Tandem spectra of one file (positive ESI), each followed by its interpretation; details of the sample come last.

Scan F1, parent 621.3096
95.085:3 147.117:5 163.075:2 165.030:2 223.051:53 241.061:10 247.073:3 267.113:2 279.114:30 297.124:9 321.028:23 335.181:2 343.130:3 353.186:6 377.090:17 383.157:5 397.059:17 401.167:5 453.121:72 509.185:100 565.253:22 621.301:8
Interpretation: Ion C33H51O7P2+, likely [M+H]+ of C33H50O7P2; structure open. RT 26.3 min.
Annotated peaks: 147.117 C11H15+; 223.051 C11H12O3P+; 241.061 C11H14O4P+; 279.114 C15H20O3P+; 297.124 C15H22O4P+; 321.028 C11H15O7P2+; 353.186 C19H30O4P+; 377.090 C15H23O7P2+; 397.059 C17H19O7P2+; 453.121 C21H27O7P2+; 509.185 C25H35O7P2+
Possible structures for C33H50O7P2 [M+H]+ (probability): 30% CC(C)(C)c1ccc(OP2OCC3(CO2)COP(=O)(Oc2ccc(C(C)(C)C)cc2C(C)(C)C)OC3)c(C(C)(C)C)c1; 4% CC(C)(C)c1ccc(OP2(=O)OCC3(CO2)COP(=O)(c2ccc(C(C)(C)C)cc2C(C)(C)C)OC3)c(C(C)(C)C)c1 (in silico); 66% not listed

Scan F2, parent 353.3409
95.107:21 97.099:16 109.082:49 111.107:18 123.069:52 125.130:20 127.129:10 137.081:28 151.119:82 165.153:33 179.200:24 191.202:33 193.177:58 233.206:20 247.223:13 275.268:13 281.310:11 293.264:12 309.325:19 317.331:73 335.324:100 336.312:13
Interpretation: The ion is C23H45O2+. This scan alone may not settle the call. Some main peaks are unassigned, so the spectrum may be mixed. RT 26.5 min.

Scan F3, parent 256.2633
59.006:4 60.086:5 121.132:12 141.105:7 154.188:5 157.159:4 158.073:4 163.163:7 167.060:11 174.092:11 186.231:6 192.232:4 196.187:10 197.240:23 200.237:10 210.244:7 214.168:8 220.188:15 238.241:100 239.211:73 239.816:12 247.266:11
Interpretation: Ion formula probably C16H34NO+. Some main peaks are unassigned, so the spectrum may be mixed. RT 26.5 min.

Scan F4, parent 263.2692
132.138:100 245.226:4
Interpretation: Ion formula probably C14H35N2O2+. RT 26.5 min.
Annotated peaks: 132.138 C7H18NO+

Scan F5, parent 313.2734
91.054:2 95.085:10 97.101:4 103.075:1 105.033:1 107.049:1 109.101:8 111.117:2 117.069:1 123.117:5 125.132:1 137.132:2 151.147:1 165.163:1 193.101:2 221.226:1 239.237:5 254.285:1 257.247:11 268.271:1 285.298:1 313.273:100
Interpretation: Likely the lipid MG 16:0 (C19H38O4, [M+H-H2O]+). RT 26.6 min.
Annotated peaks: 91.054 C7H7+; 95.085 C7H11+; 97.101 C7H13+; 103.075 C5H11O2+; 107.049 C7H7O+; 109.101 C8H13+; 111.117 C8H15+; 117.069 C9H9+; 123.117 C9H15+; 125.132 C9H17+; 137.132 C10H17+; 151.147 C11H19+; 165.163 C12H21+; 221.226 C16H29+ (loss of C3H8O3); 239.237 C16H31O+ (loss of C3H6O2); 257.247 C16H33O2+ (loss of C3H4O); 313.273 C19H37O3+ (precursor)

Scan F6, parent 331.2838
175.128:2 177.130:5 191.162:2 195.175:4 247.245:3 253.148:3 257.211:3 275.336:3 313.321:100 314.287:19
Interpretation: Ion formula probably C19H39O4+. This scan alone may not settle the call. Some main peaks are unassigned, so the spectrum may be mixed. RT 26.7 min.

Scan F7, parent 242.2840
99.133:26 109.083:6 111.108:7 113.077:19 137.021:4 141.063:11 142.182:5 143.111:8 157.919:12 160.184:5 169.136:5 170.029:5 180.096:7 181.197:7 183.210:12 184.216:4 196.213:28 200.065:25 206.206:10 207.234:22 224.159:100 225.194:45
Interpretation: Ion formula probably C16H36N+. Some main peaks are unassigned, so the spectrum may be mixed. RT 26.7 min.

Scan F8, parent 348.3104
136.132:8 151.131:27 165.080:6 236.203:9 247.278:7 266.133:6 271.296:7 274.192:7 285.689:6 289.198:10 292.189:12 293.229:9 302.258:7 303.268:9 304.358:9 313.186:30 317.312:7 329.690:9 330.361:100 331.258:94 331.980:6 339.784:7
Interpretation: Ion formula probably C19H42NO4+. This scan alone may not settle the call. Some main peaks are unassigned, so the spectrum may be mixed. RT 26.8 min.

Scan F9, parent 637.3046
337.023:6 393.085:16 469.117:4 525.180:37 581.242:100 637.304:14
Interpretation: Neutral losses: C4H8 to 581.242. Tentative formulas, best first: C27H50NaO15+ (score 0.55, explains 100%). Top candidate: [M+Na]+ of C27H50O15. Assuming C27H50NaO15+: fragment formulas: 581.242 C23H42NaO15+, 525.180 C19H34NaO15+, 393.085 C11H21O15+, 337.023 C7H13O15+. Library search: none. RT 27.0 min.

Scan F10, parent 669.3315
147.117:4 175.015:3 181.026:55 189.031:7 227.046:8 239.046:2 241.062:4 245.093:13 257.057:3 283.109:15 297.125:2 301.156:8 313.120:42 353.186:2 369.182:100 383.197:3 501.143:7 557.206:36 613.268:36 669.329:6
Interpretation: Neutral losses: C4H8 to 613.268. Tentative formulas, best first: C41H46N2NaO5+ (score 0.10, explains 100%). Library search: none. RT 27.1 min.

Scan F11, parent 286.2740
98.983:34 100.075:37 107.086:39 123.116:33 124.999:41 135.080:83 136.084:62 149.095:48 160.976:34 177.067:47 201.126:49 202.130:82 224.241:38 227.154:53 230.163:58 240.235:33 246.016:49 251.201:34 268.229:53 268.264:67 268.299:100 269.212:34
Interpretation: The ion is C17H36NO2+. RT 27.4 min.

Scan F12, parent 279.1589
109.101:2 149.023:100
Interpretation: Ion C16H23O4+, likely [M+H]+ of C16H22O4; structure open. Likely class: Benzene and substituted derivatives. RT 27.4 min.
Annotated peaks: 149.023 C8H5O3+
Possible structures for C16H22O4 [M+H]+ (probability): 30% Dibutyl phthalate, CCCCOC(=O)c1ccccc1C(=O)OCCCC; 7% Diisobutyl phthalate, CC(C)COC(=O)c1ccccc1C(=O)OCC(C)C; 5% MEHP, CCCCC(CC)COC(=O)c1ccccc1C(=O)O; 58% not listed

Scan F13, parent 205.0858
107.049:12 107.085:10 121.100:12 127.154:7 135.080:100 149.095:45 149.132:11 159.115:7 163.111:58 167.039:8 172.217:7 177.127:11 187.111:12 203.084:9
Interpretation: Ion formula probably C12H13O3+. RT 27.5 min.
Annotated peaks: 107.049 C7H7O+ (loss of C5H6O2); 107.085 C8H11+ (loss of C4H2O3); 121.100 C9H13+ (loss of C3O3); 135.080 C9H11O+ (loss of C3H2O2); 149.095 C10H13O+ (loss of C2O2)

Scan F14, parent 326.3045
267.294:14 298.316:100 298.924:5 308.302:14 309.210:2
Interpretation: The ion is C20H40NO2+. Some main peaks are unassigned, so the spectrum may be mixed. RT 27.5 min.

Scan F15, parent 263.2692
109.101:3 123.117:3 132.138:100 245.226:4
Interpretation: Ion formula probably C14H35N2O2+. RT 27.6 min.
Annotated peaks: 132.138 C7H18NO+

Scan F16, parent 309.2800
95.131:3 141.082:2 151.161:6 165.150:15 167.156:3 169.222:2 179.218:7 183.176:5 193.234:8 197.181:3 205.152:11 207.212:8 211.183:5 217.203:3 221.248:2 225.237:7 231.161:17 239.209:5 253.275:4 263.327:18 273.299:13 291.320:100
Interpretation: Ion formula probably C20H37O2+. This scan alone may not settle the call. Some main peaks are unassigned, so the spectrum may be mixed. RT 27.8 min.

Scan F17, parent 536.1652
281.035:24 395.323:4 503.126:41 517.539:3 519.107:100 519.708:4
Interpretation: Reads as siloxane background ion. This scan alone may not settle the call. RT 27.9 min.

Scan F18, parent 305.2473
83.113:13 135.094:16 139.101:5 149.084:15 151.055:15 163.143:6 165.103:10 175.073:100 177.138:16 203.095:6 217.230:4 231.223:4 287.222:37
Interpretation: The ion is C20H33O2+. This scan alone may not settle the call. Some main peaks are unassigned, so the spectrum may be mixed. RT 28.0 min.

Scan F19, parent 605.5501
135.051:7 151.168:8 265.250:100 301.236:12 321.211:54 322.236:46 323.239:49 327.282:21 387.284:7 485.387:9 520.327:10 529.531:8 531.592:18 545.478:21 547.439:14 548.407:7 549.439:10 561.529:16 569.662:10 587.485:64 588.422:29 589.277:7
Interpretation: Ion formula probably C39H73O4+. RT 28.1 min.

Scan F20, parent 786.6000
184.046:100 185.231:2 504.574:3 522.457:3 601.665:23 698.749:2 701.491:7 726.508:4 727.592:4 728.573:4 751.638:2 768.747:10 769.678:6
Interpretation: Ion formula probably C44H85NO8P+. RT 28.2 min.

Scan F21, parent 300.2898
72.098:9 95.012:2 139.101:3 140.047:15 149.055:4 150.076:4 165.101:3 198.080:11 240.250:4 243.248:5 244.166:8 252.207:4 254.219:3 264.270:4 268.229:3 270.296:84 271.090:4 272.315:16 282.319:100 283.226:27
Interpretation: Ion formula probably C18H38NO2+. Some main peaks are unassigned, so the spectrum may be mixed. RT 28.3 min.

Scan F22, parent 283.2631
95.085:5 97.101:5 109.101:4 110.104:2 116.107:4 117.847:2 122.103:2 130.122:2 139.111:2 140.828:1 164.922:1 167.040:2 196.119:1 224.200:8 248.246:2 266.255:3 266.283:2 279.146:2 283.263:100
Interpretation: Ion C18H35O2+, likely [M+H]+ of C18H34O2; structure open. RT 28.4 min.

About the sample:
Organism or sample type: Homo sapiens
Acquired on: LTQ Orbitrap Velos
Treatment: mock infection
Time: 48 h
Material: primary human airway epithelial cells
Method: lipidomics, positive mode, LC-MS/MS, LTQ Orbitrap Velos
Extract: MPLEx chloroform/methanol, lipid phase
Dataset: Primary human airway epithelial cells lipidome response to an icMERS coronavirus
